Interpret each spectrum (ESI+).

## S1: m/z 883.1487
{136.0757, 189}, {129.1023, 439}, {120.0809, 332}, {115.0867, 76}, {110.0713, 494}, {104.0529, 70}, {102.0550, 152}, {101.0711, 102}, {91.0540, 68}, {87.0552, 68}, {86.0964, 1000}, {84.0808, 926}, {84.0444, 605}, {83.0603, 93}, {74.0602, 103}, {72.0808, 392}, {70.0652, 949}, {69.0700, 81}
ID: Fragments with one fitting formula: 136.0757 C8H10NO+, 129.1023 C6H13N2O+, 120.0809 C8H10N+, 115.0867 C5H11N2O+, 110.0713 C5H8N3+, 102.0550 C4H8NO2+, 101.0711 C4H9N2O+, 91.0540 C7H7+, 87.0552 C3H7N2O+, 86.0964 C5H12N+, 84.0808 C5H10N+, 84.0444 C4H6NO+, 83.0603 C4H7N2+, 74.0602 C3H8NO+, 72.0808 C4H10N+, 70.0652 C4H8N+, 69.0700 C5H9+. RT = 5.9 min

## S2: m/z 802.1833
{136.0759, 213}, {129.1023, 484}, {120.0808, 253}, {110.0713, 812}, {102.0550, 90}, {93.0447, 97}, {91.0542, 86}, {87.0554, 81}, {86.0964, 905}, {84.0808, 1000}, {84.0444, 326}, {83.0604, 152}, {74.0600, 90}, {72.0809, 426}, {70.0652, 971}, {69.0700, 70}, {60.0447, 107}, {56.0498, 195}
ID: Fragments with one fitting formula: 136.0759 C8H10NO+, 129.1023 C6H13N2O+, 120.0808 C8H10N+, 110.0713 C5H8N3+, 102.0550 C4H8NO2+, 93.0447 C5H5N2+, 91.0542 C7H7+, 87.0554 C3H7N2O+, 86.0964 C5H12N+, 84.0808 C5H10N+, 84.0444 C4H6NO+, 83.0604 C4H7N2+, 74.0600 C3H8NO+, 72.0809 C4H10N+, 70.0652 C4H8N+, 69.0700 C5H9+, 60.0447 C2H6NO+, 56.0498 C3H6N+. RT = 6.2 min

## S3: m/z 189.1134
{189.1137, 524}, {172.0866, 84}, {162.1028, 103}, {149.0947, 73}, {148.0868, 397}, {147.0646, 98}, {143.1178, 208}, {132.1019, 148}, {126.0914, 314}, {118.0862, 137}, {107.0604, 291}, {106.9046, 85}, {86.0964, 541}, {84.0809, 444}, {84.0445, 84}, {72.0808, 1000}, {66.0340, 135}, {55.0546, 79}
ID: Tentative composition C10H13N4+. RT = 4.1 min.
Annotated peaks: 189.1137: C10H13N4+ (precursor) | 172.0866: C10H10N3+ (NH3 lost) | 162.1028: C9H12N3+ (HCN lost) | 148.0868: C8H10N3+ (C2H3N lost) | 107.0604: C6H7N2+ (C4H6N2 lost) | 84.0809: C5H10N+ (C5H3N3 lost) | 72.0808: C4H10N+ (C6H3N3 lost) | 66.0340: C4H4N+ (C6H9N3 lost) | 55.0546: C4H7+ (C6H6N4 lost)

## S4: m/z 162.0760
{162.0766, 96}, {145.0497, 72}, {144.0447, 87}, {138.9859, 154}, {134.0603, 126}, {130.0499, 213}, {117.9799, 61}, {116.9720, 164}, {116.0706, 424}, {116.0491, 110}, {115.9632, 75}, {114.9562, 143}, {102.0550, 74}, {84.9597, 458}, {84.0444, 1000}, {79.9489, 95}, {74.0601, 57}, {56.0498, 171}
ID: [M+H]+ of C6H11NO4; best candidate, uncertain: Glutamic acid gamma methyl ester, COC(=O)CCC(N)C(=O)O. Class: Carboxylic acids and derivatives. RT = 7.4 min.
Chance of each structure for C6H11NO4 [M+H]+: Glutamic acid gamma methyl ester, COC(=O)CCC(N)C(=O)O, p=67% | something else, p=33%
Annotated peaks: 162.0766: C6H12NO4+ (precursor) | 145.0497: C6H9O4+ (NH3 lost) | 130.0499: C5H8NO3+ (CH4O lost) | 116.0706: C5H10NO2+ (CH2O2 lost) | 102.0550: C4H8NO2+ (C2H4O2 lost) | 84.0444: C4H6NO+ (C2H6O3 lost) | 74.0601: C3H8NO+ (C3H4O3 lost) | 56.0498: C3H6N+ (C3H6O4 lost)

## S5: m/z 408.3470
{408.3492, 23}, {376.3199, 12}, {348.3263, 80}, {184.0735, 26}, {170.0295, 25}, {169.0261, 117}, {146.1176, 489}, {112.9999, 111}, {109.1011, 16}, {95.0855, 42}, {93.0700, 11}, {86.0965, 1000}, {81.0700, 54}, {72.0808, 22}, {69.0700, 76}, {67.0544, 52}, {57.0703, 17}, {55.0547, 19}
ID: Ion C25H46NO3+, likely [M+H]+ of C25H45NO3; structure open. Class: Carboxylic acids and derivatives. RT = 3.4 min.
Annotated peaks: 408.3492: C25H46NO3+ (precursor) | 348.3263: C23H42NO+ (C2H4O2 lost) | 146.1176: C7H16NO2+ | 95.0855: C7H11+ | 86.0965: C5H12N+ | 81.0700: C6H9+ | 69.0700: C5H9+ | 67.0544: C5H7+

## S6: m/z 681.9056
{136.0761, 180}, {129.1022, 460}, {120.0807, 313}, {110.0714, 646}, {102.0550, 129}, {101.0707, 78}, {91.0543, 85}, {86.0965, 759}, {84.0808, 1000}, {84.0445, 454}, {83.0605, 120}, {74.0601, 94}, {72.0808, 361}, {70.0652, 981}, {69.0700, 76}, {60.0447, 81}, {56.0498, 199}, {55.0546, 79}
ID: Fragments with one fitting formula: 136.0761 C8H10NO+, 129.1022 C6H13N2O+, 120.0807 C8H10N+, 110.0714 C5H8N3+, 102.0550 C4H8NO2+, 101.0707 C4H9N2O+, 91.0543 C7H7+, 86.0965 C5H12N+, 84.0808 C5H10N+, 84.0445 C4H6NO+, 83.0605 C4H7N2+, 74.0601 C3H8NO+, 72.0808 C4H10N+, 70.0652 C4H8N+, 69.0700 C5H9+, 60.0447 C2H6NO+, 56.0498 C3H6N+, 55.0546 C4H7+. RT = 6.1 min

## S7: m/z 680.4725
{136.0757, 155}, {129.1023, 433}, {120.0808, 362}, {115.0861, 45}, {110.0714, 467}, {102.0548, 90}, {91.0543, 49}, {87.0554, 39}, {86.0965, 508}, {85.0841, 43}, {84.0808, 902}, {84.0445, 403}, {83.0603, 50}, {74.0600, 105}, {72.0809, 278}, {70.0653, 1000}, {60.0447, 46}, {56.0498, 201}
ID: Fragments with one fitting formula: 136.0757 C8H10NO+, 129.1023 C6H13N2O+, 120.0808 C8H10N+, 110.0714 C5H8N3+, 102.0548 C4H8NO2+, 86.0965 C5H12N+, 84.0808 C5H10N+, 84.0445 C4H6NO+, 83.0603 C4H7N2+, 74.0600 C3H8NO+, 72.0809 C4H10N+, 70.0653 C4H8N+, 56.0498 C3H6N+. RT = 6.2 min

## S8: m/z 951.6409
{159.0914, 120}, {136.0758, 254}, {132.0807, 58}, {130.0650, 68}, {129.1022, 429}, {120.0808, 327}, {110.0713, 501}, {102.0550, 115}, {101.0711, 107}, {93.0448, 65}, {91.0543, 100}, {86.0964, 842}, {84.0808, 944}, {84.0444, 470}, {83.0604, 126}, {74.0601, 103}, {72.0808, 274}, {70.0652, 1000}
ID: Fragments with one fitting formula: 159.0914 C10H11N2+, 136.0758 C8H10NO+, 132.0807 C9H10N+, 130.0650 C9H8N+, 129.1022 C6H13N2O+, 120.0808 C8H10N+, 110.0713 C5H8N3+, 102.0550 C4H8NO2+, 101.0711 C4H9N2O+, 93.0448 C5H5N2+, 91.0543 C7H7+, 86.0964 C5H12N+, 84.0808 C5H10N+, 84.0444 C4H6NO+, 83.0604 C4H7N2+, 74.0601 C3H8NO+, 72.0808 C4H10N+, 70.0652 C4H8N+. RT = 6.0 min

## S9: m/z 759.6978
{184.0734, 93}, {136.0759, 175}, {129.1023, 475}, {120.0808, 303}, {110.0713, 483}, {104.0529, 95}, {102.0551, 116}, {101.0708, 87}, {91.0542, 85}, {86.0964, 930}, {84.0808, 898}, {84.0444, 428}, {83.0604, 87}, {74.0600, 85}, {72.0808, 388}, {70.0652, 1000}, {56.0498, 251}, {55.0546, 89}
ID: Fragments with one fitting formula: 136.0759 C8H10NO+, 129.1023 C6H13N2O+, 120.0808 C8H10N+, 110.0713 C5H8N3+, 102.0551 C4H8NO2+, 101.0708 C4H9N2O+, 91.0542 C7H7+, 86.0964 C5H12N+, 84.0808 C5H10N+, 84.0444 C4H6NO+, 83.0604 C4H7N2+, 74.0600 C3H8NO+, 72.0808 C4H10N+, 70.0652 C4H8N+, 56.0498 C3H6N+, 55.0546 C4H7+. Ranked ion formulas (unconfirmed): C48H91N2O4+ (score 0.40, explains 90%). RT = 6.0 min

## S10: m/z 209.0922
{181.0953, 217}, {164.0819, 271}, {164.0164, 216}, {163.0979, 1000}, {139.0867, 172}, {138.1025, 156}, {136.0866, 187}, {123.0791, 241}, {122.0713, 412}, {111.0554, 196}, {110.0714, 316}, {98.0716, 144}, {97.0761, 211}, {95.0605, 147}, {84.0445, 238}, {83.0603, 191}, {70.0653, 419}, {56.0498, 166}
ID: Tentative composition C10H13N2O3+. Another ion of the same compound would help confirm this. RT = 5.2 min

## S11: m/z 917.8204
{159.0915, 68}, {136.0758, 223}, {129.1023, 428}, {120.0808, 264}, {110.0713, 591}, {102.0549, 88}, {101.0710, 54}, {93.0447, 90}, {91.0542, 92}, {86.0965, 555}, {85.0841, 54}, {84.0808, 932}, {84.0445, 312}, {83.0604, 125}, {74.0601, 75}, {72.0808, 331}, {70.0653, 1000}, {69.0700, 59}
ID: Fragments with one fitting formula: 159.0915 C10H11N2+, 136.0758 C8H10NO+, 129.1023 C6H13N2O+, 120.0808 C8H10N+, 110.0713 C5H8N3+, 102.0549 C4H8NO2+, 101.0710 C4H9N2O+, 93.0447 C5H5N2+, 91.0542 C7H7+, 86.0965 C5H12N+, 84.0808 C5H10N+, 84.0445 C4H6NO+, 83.0604 C4H7N2+, 74.0601 C3H8NO+, 72.0808 C4H10N+, 70.0653 C4H8N+, 69.0700 C5H9+. RT = 6.2 min

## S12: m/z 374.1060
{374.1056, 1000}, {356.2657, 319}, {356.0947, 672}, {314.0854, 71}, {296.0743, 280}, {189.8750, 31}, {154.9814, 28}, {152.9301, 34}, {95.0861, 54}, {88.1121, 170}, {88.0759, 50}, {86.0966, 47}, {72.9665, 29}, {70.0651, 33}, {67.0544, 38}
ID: Ion C13H21NNaO10+, likely [M+Na]+ of C13H21NO10; structure open. RT = 6.6 min.
Chance of each structure for C13H21NO10 [M+Na]+: N-Acetyl-9-O-acetylneuraminic acid, CC(=O)NC1C(O)CC(O)(C(=O)O)OC1C(O)C(O)COC(C)=O, p=25% | CC(=O)NC1C(OC(C)=O)CC(O)(C(=O)O)OC1C(O)C(O)CO, p=20% | 7-O-Acetyl-N-acetylneuraminic acid, CC(=O)NC1C(O)CC(O)(C(=O)O)OC1C(OC(C)=O)C(O)CO, p=12% | CC(=O)NC1C(O)CC(O)(C(=O)O)OC1C(O)C(CO)OC(C)=O, p=6% | something else, p=37%
Annotated peaks: 374.1056: C13H21NNaO10+ (precursor) | 356.0947: C13H19NNaO9+ (H2O lost) | 314.0854: C11H17NNaO8+ (C2H4O2 lost) | 296.0743: C11H15NNaO7+ (C2H6O3 lost) | 154.9814: C2H3O8+ | 95.0861: C7H11+ | 88.1121: C5H14N+ | 88.0759: C4H10NO+ | 86.0966: C5H12N+ | 70.0651: C4H8N+ | 67.0544: C5H7+

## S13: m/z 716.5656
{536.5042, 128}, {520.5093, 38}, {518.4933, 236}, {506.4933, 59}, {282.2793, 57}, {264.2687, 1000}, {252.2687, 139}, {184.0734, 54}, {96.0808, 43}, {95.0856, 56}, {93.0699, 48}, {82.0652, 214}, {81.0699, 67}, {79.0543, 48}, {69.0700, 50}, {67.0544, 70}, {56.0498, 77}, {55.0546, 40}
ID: Probably HexCer 34:1;O3, C40H77NO9, as [M+H]+. RT = 3.6 min.
Annotated peaks: 536.5042: C34H66NO3+ (C6H12O6 lost) | 518.4933: C34H64NO2+ (C6H14O7 lost) | 506.4933: C33H64NO2+ | 282.2793: C18H36NO+ | 264.2687: C18H34N+ | 252.2687: C17H34N+ | 96.0808: C6H10N+ | 95.0856: C7H11+ | 93.0699: C7H9+ | 82.0652: C5H8N+ | 81.0699: C6H9+ | 79.0543: C6H7+ | 69.0700: C5H9+ | 67.0544: C5H7+ | 56.0498: C3H6N+ | 55.0546: C4H7+

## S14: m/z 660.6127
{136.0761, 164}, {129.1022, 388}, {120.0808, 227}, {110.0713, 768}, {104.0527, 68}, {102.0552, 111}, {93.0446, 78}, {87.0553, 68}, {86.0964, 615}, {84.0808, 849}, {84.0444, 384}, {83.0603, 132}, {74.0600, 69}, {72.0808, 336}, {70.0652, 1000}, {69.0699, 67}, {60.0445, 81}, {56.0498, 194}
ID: Fragments with one fitting formula: 136.0761 C8H10NO+, 129.1022 C6H13N2O+, 120.0808 C8H10N+, 110.0713 C5H8N3+, 102.0552 C4H8NO2+, 93.0446 C5H5N2+, 87.0553 C3H7N2O+, 86.0964 C5H12N+, 84.0808 C5H10N+, 84.0444 C4H6NO+, 83.0603 C4H7N2+, 74.0600 C3H8NO+, 72.0808 C4H10N+, 70.0652 C4H8N+, 69.0699 C5H9+, 60.0445 C2H6NO+, 56.0498 C3H6N+. RT = 6.1 min

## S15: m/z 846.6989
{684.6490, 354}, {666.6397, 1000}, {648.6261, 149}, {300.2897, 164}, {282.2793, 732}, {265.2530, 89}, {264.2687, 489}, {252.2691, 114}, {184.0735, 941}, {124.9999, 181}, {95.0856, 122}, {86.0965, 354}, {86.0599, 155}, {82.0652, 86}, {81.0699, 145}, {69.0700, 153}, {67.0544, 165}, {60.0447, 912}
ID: Losses from the precursor: C6H10O5 to 684.6490. Fragments with one fitting formula: 95.0856 C7H11+, 86.0965 C5H12N+, 86.0599 C4H8NO+, 82.0652 C5H8N+, 81.0699 C6H9+, 69.0700 C5H9+, 67.0544 C5H7+, 60.0447 C2H6NO+. RT = 4.3 min

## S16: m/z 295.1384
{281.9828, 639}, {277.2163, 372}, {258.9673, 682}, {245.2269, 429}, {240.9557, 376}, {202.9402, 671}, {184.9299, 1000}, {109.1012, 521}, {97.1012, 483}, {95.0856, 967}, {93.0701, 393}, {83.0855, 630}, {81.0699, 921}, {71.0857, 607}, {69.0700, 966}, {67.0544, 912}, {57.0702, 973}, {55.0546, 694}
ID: Fragments with one fitting formula: 97.1012 C7H13+, 95.0856 C7H11+, 93.0701 C7H9+, 83.0855 C6H11+, 81.0699 C6H9+, 71.0857 C5H11+, 69.0700 C5H9+, 67.0544 C5H7+, 57.0702 C4H9+, 55.0546 C4H7+. RT = 5.9 min

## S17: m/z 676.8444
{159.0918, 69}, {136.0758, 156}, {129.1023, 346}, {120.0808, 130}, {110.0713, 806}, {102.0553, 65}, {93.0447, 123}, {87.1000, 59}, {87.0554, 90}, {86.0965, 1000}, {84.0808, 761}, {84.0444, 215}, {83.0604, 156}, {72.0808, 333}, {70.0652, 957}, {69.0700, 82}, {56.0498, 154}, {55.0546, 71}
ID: Fragments with one fitting formula: 159.0918 C10H11N2+, 136.0758 C8H10NO+, 129.1023 C6H13N2O+, 120.0808 C8H10N+, 110.0713 C5H8N3+, 102.0553 C4H8NO2+, 93.0447 C5H5N2+, 87.0554 C3H7N2O+, 86.0965 C5H12N+, 84.0808 C5H10N+, 84.0444 C4H6NO+, 83.0604 C4H7N2+, 72.0808 C4H10N+, 70.0652 C4H8N+, 69.0700 C5H9+, 56.0498 C3H6N+, 55.0546 C4H7+. RT = 6.0 min

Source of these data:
Organism: Mus musculus
Mass spectrometer: Q Exactive
Sample metadata: time: 89 days post infection; distance from anus: 35 cm; method: C8 reverse phase, positive mode, Q Exactive ddMS2; setting: jejunum; health: healthy; treatment: uninfected control; material: small intestine tissue
Project: Mice GIMap Small-Intestine Positive
MassIVE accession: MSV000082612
